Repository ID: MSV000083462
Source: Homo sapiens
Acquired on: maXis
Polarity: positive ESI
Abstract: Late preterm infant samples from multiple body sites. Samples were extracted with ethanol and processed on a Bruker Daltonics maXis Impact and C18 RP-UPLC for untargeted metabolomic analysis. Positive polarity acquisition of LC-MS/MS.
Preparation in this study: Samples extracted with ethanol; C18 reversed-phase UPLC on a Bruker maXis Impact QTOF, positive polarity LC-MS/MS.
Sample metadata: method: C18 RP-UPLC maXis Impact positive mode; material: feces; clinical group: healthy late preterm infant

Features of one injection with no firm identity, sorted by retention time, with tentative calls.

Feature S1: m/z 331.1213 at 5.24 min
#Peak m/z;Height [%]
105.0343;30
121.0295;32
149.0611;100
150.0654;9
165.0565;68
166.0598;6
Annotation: Ion C18H19O6+, likely [M+H]+ of C18H18O6; structure open. Class: Benzene and substituted derivatives. A better scan would help confirm this. Estimated probability 0.91.
Annotated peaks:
105.0343 C7H5O+
121.0295 C7H5O2+
149.0611 C9H9O2+ (C9H10O4 lost)
165.0565 C9H9O3+ (C9H10O3 lost)
Candidates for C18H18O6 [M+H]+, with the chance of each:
O=C(OCCOCCOC(=O)c1ccc(O)cc1)c1ccccc1 (in silico), p=15%
O=C(OCCOCCOC(=O)c1ccccc1O)c1ccccc1 (in silico), p=6%
something else, p=79%

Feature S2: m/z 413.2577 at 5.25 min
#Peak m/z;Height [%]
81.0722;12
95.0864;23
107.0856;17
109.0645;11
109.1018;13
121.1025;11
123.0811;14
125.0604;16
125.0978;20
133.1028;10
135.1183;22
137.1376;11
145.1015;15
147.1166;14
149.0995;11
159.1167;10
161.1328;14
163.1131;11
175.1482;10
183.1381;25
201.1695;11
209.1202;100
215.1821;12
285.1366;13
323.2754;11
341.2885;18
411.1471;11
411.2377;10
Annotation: By mass alone: 135.1183 C10H15+, 125.0978 C8H13O+, 121.1025 C9H13+, 109.1018 C8H13+, 95.0864 C7H11+. No confident formula. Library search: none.

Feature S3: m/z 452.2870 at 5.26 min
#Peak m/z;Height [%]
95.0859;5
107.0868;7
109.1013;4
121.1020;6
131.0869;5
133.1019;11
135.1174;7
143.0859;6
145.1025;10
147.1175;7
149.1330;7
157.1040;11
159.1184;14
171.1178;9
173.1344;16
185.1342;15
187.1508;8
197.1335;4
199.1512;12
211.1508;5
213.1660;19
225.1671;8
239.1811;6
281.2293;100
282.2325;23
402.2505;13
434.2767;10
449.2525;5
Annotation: Ion C25H42NO4S+, likely [M+H]+ of C25H41NO4S; structure open. Class: Steroids and steroid derivatives. Estimated probability 0.89.
Annotated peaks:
95.0859 C7H11+
107.0868 C8H11+
109.1013 C8H13+
121.1020 C9H13+
131.0869 C10H11+
133.1019 C10H13+
135.1174 C10H15+
143.0859 C11H11+
145.1025 C11H13+
147.1175 C11H15+
149.1330 C11H17+
157.1040 C9H17S+
159.1184 C12H15+
171.1178 C13H15+
173.1344 C13H17+
185.1342 C14H17+
187.1508 C11H23S+
197.1335 C15H17+
199.1512 C12H23S+
211.1508 C13H23S+
225.1671 C14H25S+
402.2505 C24H36NO2S+ (CH6O2 lost)
434.2767 C25H40NO3S+ (H2O lost)

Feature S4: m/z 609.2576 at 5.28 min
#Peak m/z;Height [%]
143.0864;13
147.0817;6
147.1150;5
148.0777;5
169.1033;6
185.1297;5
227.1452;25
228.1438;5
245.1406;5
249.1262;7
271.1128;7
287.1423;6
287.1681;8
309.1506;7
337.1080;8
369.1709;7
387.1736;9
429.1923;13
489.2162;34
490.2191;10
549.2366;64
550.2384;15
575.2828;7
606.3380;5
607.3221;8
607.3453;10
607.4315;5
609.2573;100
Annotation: Ion C28H42NaO13+, likely [M+Na]+ of C28H42O13; structure open. A better scan would help confirm this. Estimated probability 0.89.
Annotated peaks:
143.0864 C11H11+
147.0817 C10H11O+
227.1452 C16H19O+
245.1406 C12H21O5+
271.1128 C20H15O+
309.1506 C20H21O3+
337.1080 C11H22NaO10+
369.1709 C20H26NaO5+
429.1923 C22H30NaO7+ (C6H12O6 lost)
489.2162 C26H33O9+ (C2H9NaO4 lost)
609.2573 C28H42NaO13+ precursor

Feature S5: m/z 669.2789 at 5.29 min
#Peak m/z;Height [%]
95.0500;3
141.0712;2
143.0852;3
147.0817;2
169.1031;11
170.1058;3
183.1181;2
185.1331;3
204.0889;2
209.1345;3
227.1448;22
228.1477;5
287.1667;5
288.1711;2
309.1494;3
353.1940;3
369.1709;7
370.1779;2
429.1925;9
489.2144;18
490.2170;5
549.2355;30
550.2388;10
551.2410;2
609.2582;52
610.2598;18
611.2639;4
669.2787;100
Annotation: Best ion formula, uncertain: C30H46NaO15+. Estimated probability 0.69.
Annotated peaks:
95.0500 C6H7O+
143.0852 C11H11+
169.1031 C13H13+
185.1331 C14H17+
209.1345 C16H17+
227.1448 C16H19O+
287.1667 C18H23O3+
369.1709 C20H26NaO5+
429.1925 C22H30NaO7+
489.2144 C24H34NaO9+ (C6H12O6 lost)
669.2787 C30H46NaO15+ precursor

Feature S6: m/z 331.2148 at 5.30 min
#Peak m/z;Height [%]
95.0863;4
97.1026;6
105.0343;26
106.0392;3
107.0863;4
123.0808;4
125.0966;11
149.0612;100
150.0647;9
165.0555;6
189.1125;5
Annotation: By mass alone: 97.1026 C7H13+. Ranked ion formulas (unconfirmed): C17H31O6+ 0.30. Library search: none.

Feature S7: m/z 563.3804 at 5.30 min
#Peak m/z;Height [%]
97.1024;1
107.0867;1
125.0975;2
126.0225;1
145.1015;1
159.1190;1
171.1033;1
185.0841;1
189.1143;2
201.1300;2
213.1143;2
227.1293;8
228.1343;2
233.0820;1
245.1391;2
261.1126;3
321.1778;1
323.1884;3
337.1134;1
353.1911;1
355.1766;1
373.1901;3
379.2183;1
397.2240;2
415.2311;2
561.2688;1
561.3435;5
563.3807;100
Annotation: By mass alone: 125.0975 C8H13O+, 107.0867 C8H11+, 97.1024 C7H13+. No confident formula. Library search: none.

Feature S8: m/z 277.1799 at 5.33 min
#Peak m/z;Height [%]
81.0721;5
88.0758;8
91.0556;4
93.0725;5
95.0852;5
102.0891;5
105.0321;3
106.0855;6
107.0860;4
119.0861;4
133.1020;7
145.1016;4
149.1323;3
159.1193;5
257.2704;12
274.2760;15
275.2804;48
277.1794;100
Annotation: Best ion formula, uncertain: C17H25O3+. A better scan would help confirm this.

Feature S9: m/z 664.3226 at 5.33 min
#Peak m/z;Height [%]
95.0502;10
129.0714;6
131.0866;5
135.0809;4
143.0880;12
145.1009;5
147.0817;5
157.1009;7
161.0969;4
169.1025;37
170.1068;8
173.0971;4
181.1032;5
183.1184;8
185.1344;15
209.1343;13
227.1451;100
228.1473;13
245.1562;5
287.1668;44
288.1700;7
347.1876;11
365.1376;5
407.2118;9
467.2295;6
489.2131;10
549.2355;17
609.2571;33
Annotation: Best ion formula, uncertain: C30H50NO15+. Another ion of the same compound would help confirm this. Estimated probability 0.66.
Annotated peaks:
95.0502 C6H7O+
129.0714 C10H9+
131.0866 C10H11+
135.0809 C9H11O+
145.1009 C11H13+
147.0817 C10H11O+
157.1009 C12H13+
161.0969 C11H13O+
169.1025 C13H13+
173.0971 C12H13O+
181.1032 C14H13+
183.1184 C14H15+
185.1344 C14H17+
209.1343 C16H17+
227.1451 C16H19O+
245.1562 C16H21O2+
287.1668 C18H23O3+
347.1876 C20H27O5+
365.1376 C22H21O5+
467.2295 C24H35O9+ (C6H15NO6 lost)
549.2355 C28H37O11+ (C2H13NO4 lost)

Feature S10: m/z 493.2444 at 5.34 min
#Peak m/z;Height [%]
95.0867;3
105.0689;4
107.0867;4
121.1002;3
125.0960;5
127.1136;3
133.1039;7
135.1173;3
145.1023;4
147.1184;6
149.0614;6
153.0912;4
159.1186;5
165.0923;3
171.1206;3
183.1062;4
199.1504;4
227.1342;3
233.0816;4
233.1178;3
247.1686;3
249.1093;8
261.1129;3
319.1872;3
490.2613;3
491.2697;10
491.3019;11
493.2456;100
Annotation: Best ion formula, uncertain: C24H38NaO9+. A better scan would help confirm this. Estimated probability 0.76.
Annotated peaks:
95.0867 C7H11+
107.0867 C8H11+
125.0960 C8H13O+
127.1136 C8H15O+
135.1173 C10H15+
145.1023 C11H13+
147.1184 C11H15+
149.0614 C9H9O2+
153.0912 C9H13O2+
159.1186 C12H15+
165.0923 C10H13O2+
199.1504 C15H19+
233.0816 C13H13O4+
233.1178 C14H17O3+
249.1093 C12H18NaO4+
319.1872 C17H28NaO4+ (C7H10O5 lost)
493.2456 C24H38NaO9+ precursor

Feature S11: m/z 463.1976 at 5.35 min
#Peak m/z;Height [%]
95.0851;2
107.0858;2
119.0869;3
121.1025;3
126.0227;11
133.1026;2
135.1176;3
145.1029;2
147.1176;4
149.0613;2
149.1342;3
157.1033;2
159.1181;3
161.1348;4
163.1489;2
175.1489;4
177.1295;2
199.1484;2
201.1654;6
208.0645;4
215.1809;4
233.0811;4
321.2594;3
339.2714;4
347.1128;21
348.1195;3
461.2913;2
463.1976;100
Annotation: Best ion formula, uncertain: C22H32NaO9+. A better scan would help confirm this. Estimated probability 0.76.
Annotated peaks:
95.0851 C7H11+
107.0858 C8H11+
119.0869 C9H11+
121.1025 C9H13+
133.1026 C10H13+
135.1176 C10H15+
145.1029 C11H13+
147.1176 C11H15+
149.0613 C9H9O2+
149.1342 C11H17+
159.1181 C12H15+
163.1489 C12H19+
175.1489 C13H19+
177.1295 C12H17O+
199.1484 C15H19+
201.1654 C15H21+
215.1809 C16H23+
347.1128 C16H20NaO7+ (C6H12O2 lost)
463.1976 C22H32NaO9+ precursor

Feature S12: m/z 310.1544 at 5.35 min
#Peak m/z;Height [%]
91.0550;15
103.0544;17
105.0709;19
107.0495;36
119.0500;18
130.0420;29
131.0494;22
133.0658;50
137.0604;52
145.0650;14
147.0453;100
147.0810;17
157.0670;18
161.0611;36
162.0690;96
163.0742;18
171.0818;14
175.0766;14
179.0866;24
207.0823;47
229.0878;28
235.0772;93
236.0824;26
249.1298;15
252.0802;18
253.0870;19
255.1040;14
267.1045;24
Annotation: By mass alone: 105.0709 C8H9+, 91.0550 C7H7+. Ranked ion formulas (unconfirmed): C18H20N3O2+ 0.19. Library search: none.

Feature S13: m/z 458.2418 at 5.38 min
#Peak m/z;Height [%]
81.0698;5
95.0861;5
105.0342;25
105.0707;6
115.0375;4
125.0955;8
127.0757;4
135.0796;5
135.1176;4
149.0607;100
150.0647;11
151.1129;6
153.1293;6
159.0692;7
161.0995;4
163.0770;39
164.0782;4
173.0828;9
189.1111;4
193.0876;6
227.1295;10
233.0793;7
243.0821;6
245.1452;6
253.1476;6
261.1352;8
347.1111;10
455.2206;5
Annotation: Ion C22H36NO9+, likely [M+NH4]+ of C22H32O9; structure open. Class: Benzene and substituted derivatives. A better scan would help confirm this. Estimated probability 0.84.
Annotated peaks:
81.0698 C6H9+
95.0861 C7H11+
105.0342 C7H5O+
105.0707 C8H9+
125.0955 C8H13O+
127.0757 C7H11O2+
135.0796 C9H11O+
135.1176 C10H15+
149.0607 C9H9O2+
151.1129 C10H15O+
153.1293 C10H17O+
163.0770 C10H11O2+
173.0828 C8H13O4+
189.1111 C9H17O4+
193.0876 C11H13O3+
227.1295 C12H19O4+
233.0793 C13H13O4+
243.0821 C18H11O+
261.1352 C12H21O6+ (C10H15NO3 lost)

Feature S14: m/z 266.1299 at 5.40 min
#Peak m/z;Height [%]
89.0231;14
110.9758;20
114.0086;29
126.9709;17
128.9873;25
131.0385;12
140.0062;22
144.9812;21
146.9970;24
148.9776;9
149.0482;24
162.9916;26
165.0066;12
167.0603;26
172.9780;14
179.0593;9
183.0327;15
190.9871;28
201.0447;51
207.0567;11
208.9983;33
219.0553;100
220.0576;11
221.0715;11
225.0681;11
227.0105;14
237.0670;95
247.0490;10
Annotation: Mass differences fit C2H7N to 221.0715, C3H9N to 207.0567. No confident formula. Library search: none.

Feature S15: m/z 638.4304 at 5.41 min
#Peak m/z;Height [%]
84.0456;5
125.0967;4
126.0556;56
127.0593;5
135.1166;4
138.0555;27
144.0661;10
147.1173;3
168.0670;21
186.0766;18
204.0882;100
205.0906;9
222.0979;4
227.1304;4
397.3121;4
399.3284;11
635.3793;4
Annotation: Ion C35H60NO9+, likely [M+H]+ of C35H59NO9; structure open. Estimated probability 0.84.
Annotated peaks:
84.0456 C4H6NO+
125.0967 C8H13O+
126.0556 C6H8NO2+
138.0555 C7H8NO2+
144.0661 C6H10NO3+
168.0670 C8H10NO3+
186.0766 C8H12NO4+
204.0882 C8H14NO5+
399.3284 C27H43O2+
Candidates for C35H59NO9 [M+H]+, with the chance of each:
CC(=O)NC1C(OC2CC3CC(O)CCC3(C)C3CCC4(C)C(C(C)CCCC(C)C(=O)O)CCC4C23)OC(CO)C(O)C1O (in silico), p=9%
CC(=O)NC1C(OC2CCC3(C)C(C2)CC(O)C2C3CCC3(C)C(C(C)CCCC(C)C(=O)O)CCC23)OC(CO)C(O)C1O (in silico), p=3%
something else, p=88%

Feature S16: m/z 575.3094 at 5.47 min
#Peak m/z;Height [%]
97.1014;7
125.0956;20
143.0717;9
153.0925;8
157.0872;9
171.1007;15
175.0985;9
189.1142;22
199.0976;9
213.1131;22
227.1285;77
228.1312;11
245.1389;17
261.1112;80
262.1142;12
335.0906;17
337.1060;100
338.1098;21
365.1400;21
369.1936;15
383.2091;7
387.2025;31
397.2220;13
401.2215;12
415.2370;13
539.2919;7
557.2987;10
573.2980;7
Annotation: Best ion formula, uncertain: C28H47O12+. A better scan would help confirm this. Estimated probability 0.72.
Annotated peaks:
97.1014 C7H13+
125.0956 C8H13O+
143.0717 C7H11O3+
153.0925 C9H13O2+
157.0872 C8H13O3+
171.1007 C9H15O3+
175.0985 C8H15O4+
189.1142 C9H17O4+
199.0976 C10H15O4+
213.1131 C11H17O4+
227.1285 C12H19O4+
245.1389 C12H21O5+
261.1112 C15H17O4+
369.1936 C19H29O7+
383.2091 C20H31O7+ (C8H16O5 lost)
387.2025 C19H31O8+ (C9H16O4 lost)
397.2220 C21H33O7+ (C7H14O5 lost)
401.2215 C20H33O8+ (C8H14O4 lost)
415.2370 C21H35O8+ (C7H12O4 lost)
557.2987 C28H45O11+ (H2O lost)

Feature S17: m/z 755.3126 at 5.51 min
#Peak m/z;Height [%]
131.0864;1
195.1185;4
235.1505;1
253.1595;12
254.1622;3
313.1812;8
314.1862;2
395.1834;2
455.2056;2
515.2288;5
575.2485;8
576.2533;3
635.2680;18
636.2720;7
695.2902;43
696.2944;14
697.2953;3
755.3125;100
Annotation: Mass differences fit C2H4O2 to 695.2902, C6H12O6 to 575.2485. No confident formula. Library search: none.

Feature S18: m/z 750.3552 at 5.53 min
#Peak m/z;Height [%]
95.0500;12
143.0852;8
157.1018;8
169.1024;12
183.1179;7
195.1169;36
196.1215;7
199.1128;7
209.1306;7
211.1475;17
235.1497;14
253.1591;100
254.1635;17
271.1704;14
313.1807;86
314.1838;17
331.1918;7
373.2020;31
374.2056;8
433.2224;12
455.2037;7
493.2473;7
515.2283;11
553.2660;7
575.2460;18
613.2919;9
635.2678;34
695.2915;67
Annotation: By mass alone: 157.1018 C12H13+. No confident formula. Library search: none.

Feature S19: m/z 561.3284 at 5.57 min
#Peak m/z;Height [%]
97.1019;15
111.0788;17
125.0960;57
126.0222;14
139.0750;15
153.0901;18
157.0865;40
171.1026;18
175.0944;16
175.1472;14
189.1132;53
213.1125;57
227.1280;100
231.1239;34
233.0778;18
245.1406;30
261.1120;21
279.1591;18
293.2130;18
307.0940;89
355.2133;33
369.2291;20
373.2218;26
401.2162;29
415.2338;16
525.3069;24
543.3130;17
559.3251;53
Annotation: Best ion formula, uncertain: C28H49O11+.
Annotated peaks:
97.1019 C7H13+
125.0960 C8H13O+
139.0750 C8H11O2+
153.0901 C9H13O2+
157.0865 C8H13O3+
171.1026 C9H15O3+
175.1472 C13H19+
189.1132 C9H17O4+
213.1125 C11H17O4+
227.1280 C12H19O4+
231.1239 C11H19O5+
245.1406 C12H21O5+
261.1120 C15H17O4+
279.1591 C16H23O4+
293.2130 C18H29O3+
355.2133 C19H31O6+
369.2291 C20H33O6+ (C8H16O5 lost)
373.2218 C19H33O7+ (C9H16O4 lost)
401.2162 C20H33O8+ (C8H16O3 lost)
415.2338 C21H35O8+ (C7H14O3 lost)
525.3069 C28H45O9+ (2 H2O lost)
543.3130 C28H47O10+ (H2O lost)
